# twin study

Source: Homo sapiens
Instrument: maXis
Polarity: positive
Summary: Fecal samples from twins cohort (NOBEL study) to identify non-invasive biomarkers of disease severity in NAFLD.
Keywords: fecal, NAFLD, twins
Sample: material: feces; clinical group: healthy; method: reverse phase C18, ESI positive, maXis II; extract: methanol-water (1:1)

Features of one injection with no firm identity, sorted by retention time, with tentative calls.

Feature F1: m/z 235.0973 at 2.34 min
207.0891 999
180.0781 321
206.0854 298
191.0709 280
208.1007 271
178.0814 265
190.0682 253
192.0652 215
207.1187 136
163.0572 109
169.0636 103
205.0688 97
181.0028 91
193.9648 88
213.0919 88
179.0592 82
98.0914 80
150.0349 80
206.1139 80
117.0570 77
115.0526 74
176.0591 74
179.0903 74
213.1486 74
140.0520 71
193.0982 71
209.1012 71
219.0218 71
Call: Best ion formula, uncertain: C14H11N4+. A better scan would help confirm this. Some main peaks are unassigned, so the spectrum may be mixed.

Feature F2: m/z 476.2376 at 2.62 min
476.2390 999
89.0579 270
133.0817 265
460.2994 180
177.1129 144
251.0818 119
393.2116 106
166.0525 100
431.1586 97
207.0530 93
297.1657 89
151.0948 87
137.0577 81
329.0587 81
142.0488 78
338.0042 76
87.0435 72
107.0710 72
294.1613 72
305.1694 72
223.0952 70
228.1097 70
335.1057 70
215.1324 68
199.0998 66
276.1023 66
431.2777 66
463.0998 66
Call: Small ions: 142.0488 C6H8NO3+, 87.0435 C4H7O2+.

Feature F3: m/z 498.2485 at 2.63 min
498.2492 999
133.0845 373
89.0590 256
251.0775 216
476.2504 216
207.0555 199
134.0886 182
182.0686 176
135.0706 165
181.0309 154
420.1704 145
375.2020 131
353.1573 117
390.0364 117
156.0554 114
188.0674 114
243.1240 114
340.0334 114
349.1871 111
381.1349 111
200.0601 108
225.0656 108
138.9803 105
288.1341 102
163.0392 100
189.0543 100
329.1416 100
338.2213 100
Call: Small ions: 89.0590 C4H9O2+.

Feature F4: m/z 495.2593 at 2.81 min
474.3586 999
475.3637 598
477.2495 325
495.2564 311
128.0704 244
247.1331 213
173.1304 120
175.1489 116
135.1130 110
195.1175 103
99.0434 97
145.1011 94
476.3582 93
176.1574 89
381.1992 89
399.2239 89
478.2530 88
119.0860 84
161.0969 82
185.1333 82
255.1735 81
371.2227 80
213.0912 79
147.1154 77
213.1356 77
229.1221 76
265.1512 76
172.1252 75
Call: Best ion formula, uncertain: C26H39O9+. A better scan would help confirm this. Some main peaks are unassigned, so the spectrum may be mixed.

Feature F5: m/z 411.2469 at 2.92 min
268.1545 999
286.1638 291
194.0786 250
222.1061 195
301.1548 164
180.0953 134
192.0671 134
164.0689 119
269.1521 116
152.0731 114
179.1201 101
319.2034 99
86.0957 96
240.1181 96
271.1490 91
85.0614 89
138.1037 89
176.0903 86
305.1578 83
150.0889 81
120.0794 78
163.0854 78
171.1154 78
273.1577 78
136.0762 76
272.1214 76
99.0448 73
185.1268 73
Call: Small ions: 136.0762 C8H10NO+, 86.0957 C5H12N+.

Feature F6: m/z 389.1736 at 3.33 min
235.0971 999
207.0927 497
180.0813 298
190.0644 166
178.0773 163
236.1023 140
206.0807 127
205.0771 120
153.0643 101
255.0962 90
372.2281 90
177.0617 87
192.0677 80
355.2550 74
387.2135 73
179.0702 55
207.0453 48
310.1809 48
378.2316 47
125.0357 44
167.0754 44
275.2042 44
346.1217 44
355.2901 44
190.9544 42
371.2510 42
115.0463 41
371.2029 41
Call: Best ion formula, uncertain: C21H21N6O2+. A better scan would help confirm this.
Structure candidates for C21H20N6O2 [M+H]+, most likely first: CCCc1cc(=O)[nH]c(=O)n1Cc1ccc(-c2ccccc2-c2nn[nH]n2)cc1: 0.13 | CCCc1nc(C(=O)O)cn1Cc1ccc(-c2ccccc2-c2nn[nH]n2)cc1: 0.09 | CCCc1ncc(C(=O)O)n1Cc1ccc(-c2ccccc2-c2nn[nH]n2)cc1: 0.06 | other: 0.72
Peak formulas, by exact mass: 178.0773 = C14H10+• | 180.0813 = C13H10N+ | 190.0644 = C14H8N+ (C7H13N5O2 lost) | 235.0971 = C14H11N4+ (C7H10N2O2 lost)

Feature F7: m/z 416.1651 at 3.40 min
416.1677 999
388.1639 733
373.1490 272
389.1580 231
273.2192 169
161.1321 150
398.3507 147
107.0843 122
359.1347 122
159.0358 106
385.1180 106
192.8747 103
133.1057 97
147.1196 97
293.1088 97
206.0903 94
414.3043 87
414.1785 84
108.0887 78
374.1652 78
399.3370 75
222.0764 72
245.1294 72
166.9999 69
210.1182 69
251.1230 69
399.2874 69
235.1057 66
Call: Small ions: 161.1321 C12H17+, 107.0843 C8H11+.

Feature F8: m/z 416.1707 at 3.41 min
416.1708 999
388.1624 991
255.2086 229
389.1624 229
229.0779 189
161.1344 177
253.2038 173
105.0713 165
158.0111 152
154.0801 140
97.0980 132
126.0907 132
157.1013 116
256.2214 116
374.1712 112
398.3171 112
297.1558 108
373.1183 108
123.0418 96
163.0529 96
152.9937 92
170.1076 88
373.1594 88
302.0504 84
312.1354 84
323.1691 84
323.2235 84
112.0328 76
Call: The ion is C21H23N5NaO3+. Another ion of the same compound would help confirm this.

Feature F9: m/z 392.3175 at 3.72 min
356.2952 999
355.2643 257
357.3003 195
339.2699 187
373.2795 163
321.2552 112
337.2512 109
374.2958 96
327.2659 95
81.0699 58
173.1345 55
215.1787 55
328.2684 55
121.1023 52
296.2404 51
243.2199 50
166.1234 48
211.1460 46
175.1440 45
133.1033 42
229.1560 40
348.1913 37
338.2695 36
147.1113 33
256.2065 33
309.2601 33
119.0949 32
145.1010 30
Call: Ion C24H42NO3+, likely [M+H]+ of C24H41NO3; structure open. Class: Steroids and steroid derivatives. A better scan would help confirm this.
Structure candidates for C24H41NO3 [M+H]+, most likely first: CC(CCC(N)=O)C1CCC2C3CCC4CC(O)CCC4(C)C3CC(O)C12C: 0.37 | CC(CCC(N)=O)C1CCC2C3C(O)CC4CC(O)CCC4(C)C3CCC12C: 0.15 | CC(CCC(=O)O)C1CCC2C3CCC4CC(N)CCC4(C)C3CC(O)C12C: 0.03 | other: 0.45
Peak formulas, by exact mass: 81.0699 = C6H9+ | 211.1460 = C16H19+ (C8H23NO3 lost) | 215.1787 = C16H23+ (C8H19NO3 lost) | 321.2552 = C24H33+ (H9NO3 lost) | 327.2659 = C23H35O+ (CH7NO2 lost) | 356.2952 = C24H38NO+ (2 H2O lost)

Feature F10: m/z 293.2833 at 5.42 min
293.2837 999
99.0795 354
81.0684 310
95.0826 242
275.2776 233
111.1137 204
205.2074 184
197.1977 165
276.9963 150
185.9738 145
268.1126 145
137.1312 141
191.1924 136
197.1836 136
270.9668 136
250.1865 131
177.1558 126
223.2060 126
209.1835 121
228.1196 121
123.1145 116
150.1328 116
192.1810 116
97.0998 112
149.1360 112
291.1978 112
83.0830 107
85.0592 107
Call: Best ion formula, uncertain: C20H37O+. Some main peaks are unassigned, so the spectrum may be mixed.

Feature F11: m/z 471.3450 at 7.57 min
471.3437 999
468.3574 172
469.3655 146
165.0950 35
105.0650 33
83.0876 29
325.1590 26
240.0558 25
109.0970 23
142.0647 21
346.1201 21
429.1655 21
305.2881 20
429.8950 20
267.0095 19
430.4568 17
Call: Small ions: 142.0647 C10H8N+, 105.0650 C3H9N2O2+.
